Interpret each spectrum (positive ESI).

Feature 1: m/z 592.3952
main peaks: 89.0604 [C4H9O2+] 133.0870 [C6H13O3+] 177.1136 [C8H17O4+] 307.1529 [C17H23O5+] 337.1066 547.3373 [C24H51O13+ (loss of C2H7N)] 592.3951 [precursor]
other peaks: 181.0518 [C9H9O4+] 277.1062 [C15H17O5+] 279.1220 [C15H19O5+]
-> Composition C26H58NO13+; not identified further. Likely class: Organooxygen compounds. Retention 199 s.

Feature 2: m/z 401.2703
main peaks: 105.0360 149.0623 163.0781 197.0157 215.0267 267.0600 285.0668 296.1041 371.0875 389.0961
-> Unknown. Retention 222 s.

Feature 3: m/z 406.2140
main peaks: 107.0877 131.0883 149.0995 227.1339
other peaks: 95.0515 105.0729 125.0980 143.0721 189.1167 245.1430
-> By mass alone: 125.0980 C8H13O+, 107.0877 C8H11+. Retention 265 s.

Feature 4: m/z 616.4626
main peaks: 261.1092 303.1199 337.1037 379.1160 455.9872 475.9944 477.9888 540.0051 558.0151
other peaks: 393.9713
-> Ion formula probably C30H66NO11+. This ion alone may not settle the call. Much of the strong signal is not assigned to this ion. Retention 340 s.

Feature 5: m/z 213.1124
main peaks: 105.0330 [C7H5O+ (loss of C4H12O3)] 149.0577
other peaks: 77.0392 [C6H5+ (loss of C5H12O4)] 95.0475 [C6H7O+ (loss of C5H10O3)] 106.0371 150.0621 157.0137 213.1108 [precursor]
-> Ion formula probably C11H17O4+. This spectrum alone may not be enough to confirm it. Retention 386 s.
Ranked candidates for C11H16O4 [M+H]+: 4-(3-hydroxypropyl)-2,6-dimethoxyphenol, COc1cc(CCCO)cc(OC)c1O, p=8%; 2-[2-hydroxyethoxy(phenyl)methoxy]ethanol, OCCOC(OCCO)c1ccccc1, p=3%; none of these, p=89%

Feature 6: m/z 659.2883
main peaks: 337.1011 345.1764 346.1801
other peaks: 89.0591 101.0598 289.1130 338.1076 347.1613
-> Formula candidates: C38H43O10+ 0.12. Retention 390 s.

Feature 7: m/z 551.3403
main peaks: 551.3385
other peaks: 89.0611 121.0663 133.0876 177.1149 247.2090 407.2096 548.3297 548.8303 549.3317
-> By mass alone: 89.0611 C4H9O2+. Often a marker: 89.0611 (polyethylene glycol unit); isomers are possible. Retention 424 s.

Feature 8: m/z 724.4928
main peaks: 89.0609 115.0781 117.0903 [C6H13O2+] 133.0883 175.1328 [C9H19O3+] 233.1784 351.2315 447.2941 721.4830 722.4744
-> Ion formula probably C40H71NO8P+. This spectrum alone may not be enough to confirm it. Retention 547 s.
Ranked candidates for C40H67O8P [M+NH4]+: CCC=CCC=CCC=CCCCCCCCC(=O)OCC(COP(=O)(O)OC)OC(=O)CCCCCCCC=CCC=CCC=CCC, p=30%; none of these, p=70%

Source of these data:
Sample origin: Homo sapiens
Acquired on: maXis
Preparation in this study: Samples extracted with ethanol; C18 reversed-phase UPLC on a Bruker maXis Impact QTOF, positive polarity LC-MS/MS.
Method: C18 RP-UPLC maXis Impact positive mode
Material: oral cavity swab
Clinical group: healthy late preterm infant
